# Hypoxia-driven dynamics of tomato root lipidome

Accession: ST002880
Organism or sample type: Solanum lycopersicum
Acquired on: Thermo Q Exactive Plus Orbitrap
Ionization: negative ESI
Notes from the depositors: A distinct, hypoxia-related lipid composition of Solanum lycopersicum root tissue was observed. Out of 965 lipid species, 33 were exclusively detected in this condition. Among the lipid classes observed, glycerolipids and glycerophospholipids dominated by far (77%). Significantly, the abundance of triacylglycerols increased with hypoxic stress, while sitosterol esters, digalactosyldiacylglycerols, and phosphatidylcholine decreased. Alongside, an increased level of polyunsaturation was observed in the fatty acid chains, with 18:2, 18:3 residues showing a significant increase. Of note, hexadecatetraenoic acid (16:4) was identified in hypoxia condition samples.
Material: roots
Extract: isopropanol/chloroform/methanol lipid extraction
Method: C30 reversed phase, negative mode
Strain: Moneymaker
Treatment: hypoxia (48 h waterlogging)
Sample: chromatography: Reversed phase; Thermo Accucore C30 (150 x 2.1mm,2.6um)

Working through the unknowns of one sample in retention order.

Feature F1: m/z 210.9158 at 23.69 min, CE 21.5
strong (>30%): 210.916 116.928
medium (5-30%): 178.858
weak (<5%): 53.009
Likely inorganic or metal-containing ion. This scan alone may not settle the call. Estimated probability 0.78.

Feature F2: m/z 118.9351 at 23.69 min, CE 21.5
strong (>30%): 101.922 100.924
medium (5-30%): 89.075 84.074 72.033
Likely inorganic or metal-containing ion. Estimated probability 0.65. The spectrum may be mixed.

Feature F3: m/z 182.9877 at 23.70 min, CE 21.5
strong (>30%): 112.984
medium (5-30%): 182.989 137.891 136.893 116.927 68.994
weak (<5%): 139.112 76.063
Likely inorganic or metal-containing ion. Estimated probability 0.80.

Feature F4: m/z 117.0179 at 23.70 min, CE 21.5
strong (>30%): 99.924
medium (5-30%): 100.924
Likely inorganic or metal-containing ion. This scan alone may not settle the call. Estimated probability 0.78. The spectrum may be mixed.

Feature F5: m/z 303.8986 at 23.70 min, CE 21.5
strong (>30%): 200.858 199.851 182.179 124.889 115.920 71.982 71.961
Likely inorganic or metal-containing ion. Estimated probability 0.65.

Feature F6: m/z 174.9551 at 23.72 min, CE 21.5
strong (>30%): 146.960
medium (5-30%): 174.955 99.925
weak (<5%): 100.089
Likely inorganic or metal-containing ion. This scan alone may not settle the call. Estimated probability 0.78.

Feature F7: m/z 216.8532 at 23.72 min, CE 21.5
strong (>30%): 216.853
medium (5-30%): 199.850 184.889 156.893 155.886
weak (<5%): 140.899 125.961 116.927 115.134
Likely inorganic or metal-containing ion. Estimated probability 0.80.

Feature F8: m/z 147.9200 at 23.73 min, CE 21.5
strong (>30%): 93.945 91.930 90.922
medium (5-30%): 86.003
Likely inorganic or metal-containing ion. This scan alone may not settle the call. Estimated probability 0.78.

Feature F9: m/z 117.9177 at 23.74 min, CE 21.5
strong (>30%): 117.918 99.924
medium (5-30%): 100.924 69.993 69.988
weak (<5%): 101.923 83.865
Likely inorganic or metal-containing ion. This scan alone may not settle the call. Estimated probability 0.78. The spectrum may be mixed.

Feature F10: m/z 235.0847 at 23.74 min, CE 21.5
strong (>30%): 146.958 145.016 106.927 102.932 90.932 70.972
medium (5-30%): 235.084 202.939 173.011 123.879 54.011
Likely inorganic or metal-containing ion. This scan alone may not settle the call. Estimated probability 0.78.

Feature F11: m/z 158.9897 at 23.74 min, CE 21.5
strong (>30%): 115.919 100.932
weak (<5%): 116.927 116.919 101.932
Likely inorganic or metal-containing ion. Estimated probability 0.80. The spectrum may be mixed.

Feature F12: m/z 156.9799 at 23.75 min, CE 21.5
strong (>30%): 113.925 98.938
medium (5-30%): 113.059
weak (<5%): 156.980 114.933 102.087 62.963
Likely inorganic or metal-containing ion. Estimated probability 0.80.

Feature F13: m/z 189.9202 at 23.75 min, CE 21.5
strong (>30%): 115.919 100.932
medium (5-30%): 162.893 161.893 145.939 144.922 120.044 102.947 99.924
Likely inorganic or metal-containing ion. Estimated probability 0.80.

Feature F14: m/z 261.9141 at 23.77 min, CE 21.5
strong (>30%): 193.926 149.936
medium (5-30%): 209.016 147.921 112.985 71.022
Likely inorganic or metal-containing ion. Estimated probability 0.80.

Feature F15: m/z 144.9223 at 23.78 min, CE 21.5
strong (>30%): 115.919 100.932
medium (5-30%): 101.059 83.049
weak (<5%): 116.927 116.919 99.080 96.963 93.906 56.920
Likely inorganic or metal-containing ion. Estimated probability 0.80.

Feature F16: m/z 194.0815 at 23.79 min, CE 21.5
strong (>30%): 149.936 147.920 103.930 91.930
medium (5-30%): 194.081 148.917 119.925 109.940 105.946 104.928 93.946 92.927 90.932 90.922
Likely inorganic or metal-containing ion. Estimated probability 0.80. The spectrum may be mixed.

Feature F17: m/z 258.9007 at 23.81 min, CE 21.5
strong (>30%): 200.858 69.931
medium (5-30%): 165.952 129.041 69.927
Likely inorganic or metal-containing ion. Estimated probability 0.80.

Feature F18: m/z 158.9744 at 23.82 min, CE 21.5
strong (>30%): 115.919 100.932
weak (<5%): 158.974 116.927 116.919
Likely inorganic or metal-containing ion. Estimated probability 0.80.

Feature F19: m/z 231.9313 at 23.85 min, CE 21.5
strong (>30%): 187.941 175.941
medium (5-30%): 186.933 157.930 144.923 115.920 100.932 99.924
Likely inorganic or metal-containing ion. Estimated probability 0.80.

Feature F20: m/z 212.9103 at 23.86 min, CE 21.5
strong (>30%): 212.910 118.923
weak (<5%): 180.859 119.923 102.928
Likely inorganic or metal-containing ion. Estimated probability 0.80.

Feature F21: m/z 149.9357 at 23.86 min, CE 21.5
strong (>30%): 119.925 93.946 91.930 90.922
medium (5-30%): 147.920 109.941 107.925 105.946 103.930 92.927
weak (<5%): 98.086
Likely inorganic or metal-containing ion. Estimated probability 0.80.

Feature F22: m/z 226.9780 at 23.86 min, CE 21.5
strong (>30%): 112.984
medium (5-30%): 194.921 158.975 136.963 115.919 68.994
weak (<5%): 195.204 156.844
Likely inorganic or metal-containing ion. This scan alone may not settle the call. Estimated probability 0.78.

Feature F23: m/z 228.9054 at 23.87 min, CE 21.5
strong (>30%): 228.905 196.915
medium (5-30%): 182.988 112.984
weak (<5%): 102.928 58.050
Likely inorganic or metal-containing ion. Estimated probability 0.80.

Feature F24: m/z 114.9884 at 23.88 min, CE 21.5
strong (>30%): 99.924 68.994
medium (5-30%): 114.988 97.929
Likely inorganic or metal-containing ion. This scan alone may not settle the call. Estimated probability 0.78. The spectrum may be mixed.

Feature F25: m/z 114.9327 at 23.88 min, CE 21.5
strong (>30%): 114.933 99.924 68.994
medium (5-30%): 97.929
Likely inorganic or metal-containing ion. This scan alone may not settle the call. Estimated probability 0.78. The spectrum may be mixed.

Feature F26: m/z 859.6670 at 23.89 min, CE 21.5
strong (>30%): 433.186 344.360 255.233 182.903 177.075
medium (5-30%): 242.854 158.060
Ion formula probably C52H91O9-.

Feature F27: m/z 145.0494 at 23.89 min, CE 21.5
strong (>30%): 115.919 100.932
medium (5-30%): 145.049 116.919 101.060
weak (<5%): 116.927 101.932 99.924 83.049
Likely inorganic or metal-containing ion. Estimated probability 0.80. The spectrum may be mixed.

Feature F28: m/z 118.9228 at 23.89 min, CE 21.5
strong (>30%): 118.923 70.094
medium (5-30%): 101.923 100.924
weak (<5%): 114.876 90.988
Likely inorganic or metal-containing ion. This scan alone may not settle the call. Estimated probability 0.78. The spectrum may be mixed.

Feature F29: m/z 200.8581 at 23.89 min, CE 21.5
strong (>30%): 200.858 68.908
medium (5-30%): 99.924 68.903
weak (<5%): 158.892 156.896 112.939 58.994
Likely inorganic or metal-containing ion. Estimated probability 0.80.
